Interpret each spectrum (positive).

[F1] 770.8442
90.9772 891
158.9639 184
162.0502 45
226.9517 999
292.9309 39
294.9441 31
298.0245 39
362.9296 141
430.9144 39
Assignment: Reads as salt cluster ion (C8H15O23P2Na10+). Confidence 0.74. It comes off at 23.9 min.

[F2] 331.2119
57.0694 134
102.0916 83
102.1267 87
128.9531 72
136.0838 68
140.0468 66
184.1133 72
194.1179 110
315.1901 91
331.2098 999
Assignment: By mass alone: 102.0916 C5H12NO+, 57.0694 C4H9+. Formula: undetermined. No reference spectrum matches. It comes off at 23.9 min.

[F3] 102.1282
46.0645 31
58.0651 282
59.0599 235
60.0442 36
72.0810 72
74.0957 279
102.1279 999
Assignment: [M+H]+ of C6H15N, probably Triethylamine, CCN(CC)CC. Likely class: Organonitrogen compounds. Confidence 0.74. It comes off at 23.9 min.
Peak formulas, by exact mass: m/z 46.0645 C2H8N+ loss of C4H8 | m/z 58.0651 C3H8N+ loss of C3H8 | m/z 72.0810 C4H10N+ loss of C2H6 | m/z 74.0957 C4H12N+ loss of C2H4 | m/z 102.1279 C6H16N+ (precursor)
Chance of each structure for C6H15N [M+H]+: Triethylamine, CCN(CC)CC 0.74 | something else 0.26

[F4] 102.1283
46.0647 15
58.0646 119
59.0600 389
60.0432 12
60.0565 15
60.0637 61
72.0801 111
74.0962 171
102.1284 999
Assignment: Composition C6H16N+; not identified further. It comes off at 23.9 min.

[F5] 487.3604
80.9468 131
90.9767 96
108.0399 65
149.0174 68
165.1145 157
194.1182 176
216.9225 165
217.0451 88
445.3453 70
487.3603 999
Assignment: Formula: undetermined. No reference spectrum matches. It comes off at 23.9 min.

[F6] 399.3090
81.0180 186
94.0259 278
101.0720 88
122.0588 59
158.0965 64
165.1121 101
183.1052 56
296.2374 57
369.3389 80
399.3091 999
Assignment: By mass alone: 165.1121 C7H17O4+, 158.0965 C11H12N+. Formula: undetermined. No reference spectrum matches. It comes off at 23.9 min.

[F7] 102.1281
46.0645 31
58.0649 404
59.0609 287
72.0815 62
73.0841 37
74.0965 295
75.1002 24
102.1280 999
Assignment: [M+H]+ of C6H15N, probably Triethylamine, CCN(CC)CC. Likely class: Organonitrogen compounds. Confidence 0.74. It comes off at 23.9 min.
Peak formulas, by exact mass: m/z 46.0645 C2H8N+ loss of C4H8 | m/z 58.0649 C3H8N+ loss of C3H8 | m/z 72.0815 C4H10N+ loss of C2H6 | m/z 74.0965 C4H12N+ loss of C2H4 | m/z 102.1280 C6H16N+ (precursor)
Chance of each structure for C6H15N [M+H]+: Triethylamine, CCN(CC)CC 0.74 | something else 0.26

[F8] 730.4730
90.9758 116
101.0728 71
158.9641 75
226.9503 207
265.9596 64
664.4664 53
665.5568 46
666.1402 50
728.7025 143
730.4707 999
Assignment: Formula: undetermined. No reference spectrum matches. It comes off at 23.9 min.

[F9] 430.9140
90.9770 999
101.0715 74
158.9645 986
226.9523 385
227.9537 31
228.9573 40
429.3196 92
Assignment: Reads as salt cluster ion (C6H6O12Na7+). Confidence 0.84. It comes off at 23.9 min.

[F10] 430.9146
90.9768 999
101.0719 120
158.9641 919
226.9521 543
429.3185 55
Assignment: Reads as salt cluster ion (C6H6O12Na7+). Confidence 0.84. It comes off at 24.0 min.

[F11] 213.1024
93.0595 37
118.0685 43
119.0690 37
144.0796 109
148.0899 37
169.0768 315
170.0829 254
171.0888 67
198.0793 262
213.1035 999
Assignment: Ion C13H13N2O+, likely [M+H]+ of C13H12N2O; structure open. A better scan would help confirm this. Confidence 0.86. It comes off at 24.0 min.
Peak formulas, by exact mass: m/z 169.0768 C11H9N2+ loss of C2H4O | m/z 170.0829 C11H10N2+• | m/z 198.0793 C12H10N2O+• | m/z 213.1035 C13H13N2O+ (precursor)
Chance of each structure for C13H12N2O [M+H]+: Harmine, COc1ccc2c(c1)[nH]c1c(C)nccc12 0.39 | 6-Methoxyharman, COc1ccc2[nH]c3c(C)nccc3c2c1 0.09 | 7-methoxy-1-methyl-2H-pyrido[3,4-b]indole, COc1ccc2c3cc[nH]c(C)c-3nc2c1 0.06 | something else 0.46

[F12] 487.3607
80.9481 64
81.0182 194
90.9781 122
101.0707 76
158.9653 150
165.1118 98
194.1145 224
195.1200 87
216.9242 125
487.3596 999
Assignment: By mass alone: 101.0707 C4H9N2O+. Formula: undetermined. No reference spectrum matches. It comes off at 24.0 min.

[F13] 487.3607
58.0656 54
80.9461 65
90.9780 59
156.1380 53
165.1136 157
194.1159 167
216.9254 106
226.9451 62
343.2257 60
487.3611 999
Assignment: By mass alone: 165.1136 C8H13N4+, 156.1380 C9H18NO+, 58.0656 C3H8N+. Formula: undetermined. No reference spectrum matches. It comes off at 24.0 min.

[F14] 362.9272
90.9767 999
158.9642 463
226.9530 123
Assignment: Reads as salt cluster ion (C5H5O10Na6+). Confidence 0.94. It comes off at 24.0 min.

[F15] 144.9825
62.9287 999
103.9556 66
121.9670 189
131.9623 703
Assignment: Likely inorganic or metal-containing ion. Confidence 0.80. It comes off at 24.0 min.

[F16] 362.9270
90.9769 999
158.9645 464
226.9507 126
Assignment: Reads as salt cluster ion (C5H5O10Na6+). Confidence 0.94. It comes off at 24.0 min.

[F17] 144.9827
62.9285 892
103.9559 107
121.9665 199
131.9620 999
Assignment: Likely inorganic or metal-containing ion. Confidence 0.80. It comes off at 24.0 min.

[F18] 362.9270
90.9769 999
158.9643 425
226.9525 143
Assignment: Likely inorganic or metal-containing ion. Confidence 0.80. It comes off at 24.0 min.

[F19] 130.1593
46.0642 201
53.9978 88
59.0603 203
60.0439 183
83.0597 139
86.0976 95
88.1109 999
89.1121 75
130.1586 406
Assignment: Composition C8H20N+; not identified further. A better scan would help confirm this. It comes off at 24.0 min.

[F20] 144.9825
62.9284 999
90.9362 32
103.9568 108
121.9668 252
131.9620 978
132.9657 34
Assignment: Likely inorganic or metal-containing ion. Confidence 0.80. It comes off at 24.0 min.

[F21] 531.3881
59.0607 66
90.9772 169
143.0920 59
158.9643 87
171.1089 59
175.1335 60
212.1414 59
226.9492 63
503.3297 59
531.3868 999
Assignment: By mass alone: 59.0607 C2H7N2+. Formula: undetermined. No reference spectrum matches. It comes off at 24.0 min.

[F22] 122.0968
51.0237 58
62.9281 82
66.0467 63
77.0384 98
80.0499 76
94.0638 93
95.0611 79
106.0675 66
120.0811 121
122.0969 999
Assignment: Ion C8H12N+, likely [M+H]+ of C8H11N; structure open. It comes off at 24.0 min.

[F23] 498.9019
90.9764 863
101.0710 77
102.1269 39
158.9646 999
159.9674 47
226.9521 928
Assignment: Reads as salt cluster ion (C7H3O10F6Na6+). Confidence 0.96. It comes off at 24.0 min.

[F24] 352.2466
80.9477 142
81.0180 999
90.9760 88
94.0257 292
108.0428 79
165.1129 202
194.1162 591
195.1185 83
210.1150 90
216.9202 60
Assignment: Ion C18H35NNaO4+, likely [M+Na]+ of C18H35NO4; structure open. Confidence 0.74. It comes off at 24.0 min.
Peak formulas, by exact mass: m/z 81.0180 CH5O4+ | m/z 94.0257 C3H5NNaO+ | m/z 108.0428 C4H7NNaO+ | m/z 165.1129 C7H17O4+ loss of C11H18NNa
Chance of each structure for C18H35NO4 [M+Na]+: CCCCCCCCC1OOC(CCCCCCCC(N)=O)O1 (in silico) 0.19 | something else 0.81

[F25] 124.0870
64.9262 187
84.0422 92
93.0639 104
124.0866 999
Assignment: Composition C6H10N3+; not identified further. A better scan would help confirm this. It comes off at 24.0 min.

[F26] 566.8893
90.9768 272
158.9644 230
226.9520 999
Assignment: Likely inorganic or metal-containing ion. Confidence 0.80. It comes off at 24.1 min.

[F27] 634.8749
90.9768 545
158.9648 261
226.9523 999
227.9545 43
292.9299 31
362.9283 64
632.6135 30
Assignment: Likely inorganic or metal-containing ion. Confidence 0.80. It comes off at 24.1 min.

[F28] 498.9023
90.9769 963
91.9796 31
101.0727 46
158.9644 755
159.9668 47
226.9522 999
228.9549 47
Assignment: Reads as salt cluster ion (C7H3O10F6Na6+). Confidence 0.96. It comes off at 24.1 min.

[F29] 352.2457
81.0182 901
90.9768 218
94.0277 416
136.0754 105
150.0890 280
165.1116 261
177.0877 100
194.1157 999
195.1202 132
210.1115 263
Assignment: Ion C18H35NNaO4+, likely [M+Na]+ of C18H35NO4; structure open. A better scan would help confirm this. Confidence 0.70. It comes off at 24.1 min.
Peak formulas, by exact mass: m/z 81.0182 CH5O4+ | m/z 136.0754 C8H10NO+ | m/z 150.0890 C7H13NNaO+ | m/z 165.1116 C7H17O4+ loss of C11H18NNa | m/z 177.0877 C9H14NaO2+ loss of C9H21NO2 | m/z 194.1157 C9H17NNaO2+ loss of C9H18O2
Chance of each structure for C18H35NO4 [M+Na]+: CCCCCCCCC1OOC(CCCCCCCC(N)=O)O1 (in silico) 0.11 | something else 0.89

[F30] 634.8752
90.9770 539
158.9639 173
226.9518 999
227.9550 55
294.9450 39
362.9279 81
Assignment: Likely inorganic or metal-containing ion. Confidence 0.80. It comes off at 24.1 min.

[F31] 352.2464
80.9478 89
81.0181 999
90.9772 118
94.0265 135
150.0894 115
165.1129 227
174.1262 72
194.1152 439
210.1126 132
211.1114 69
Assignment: Ion C18H35NNaO4+, likely [M+Na]+ of C18H35NO4; structure open. Confidence 0.74. It comes off at 24.1 min.
Peak formulas, by exact mass: m/z 81.0181 CH5O4+ | m/z 94.0265 C3H5NNaO+ | m/z 150.0894 C7H13NNaO+ | m/z 165.1129 C7H17O4+ loss of C11H18NNa | m/z 174.1262 C10H17NNa+ loss of C8H18O4 | m/z 194.1152 C9H17NNaO2+ loss of C9H18O2
Chance of each structure for C18H35NO4 [M+Na]+: CCCCCCCCC1OOC(CCCCCCCC(N)=O)O1 (in silico) 0.19 | something else 0.81

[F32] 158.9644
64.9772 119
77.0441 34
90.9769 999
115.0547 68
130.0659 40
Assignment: Likely inorganic or metal-containing ion. Confidence 0.80. It comes off at 24.1 min.

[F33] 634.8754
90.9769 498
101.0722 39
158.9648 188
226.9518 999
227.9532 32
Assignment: Likely inorganic or metal-containing ion. Confidence 0.80. It comes off at 24.1 min.

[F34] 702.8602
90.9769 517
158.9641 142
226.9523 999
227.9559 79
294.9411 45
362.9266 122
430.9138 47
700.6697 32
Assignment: Reads as salt cluster ion (C7H14O21P2Na9+). A better scan would help confirm this. Confidence 0.70. It comes off at 24.1 min.

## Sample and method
Source: Pseudomonas aeruginosa
Mass spectrometer: timsTOF Pro
Medium: LB medium
Material: bacterial cell pellet
Strain: isolate MHH17546
Time: grown to OD600 about 2
Extract: methanol
Method: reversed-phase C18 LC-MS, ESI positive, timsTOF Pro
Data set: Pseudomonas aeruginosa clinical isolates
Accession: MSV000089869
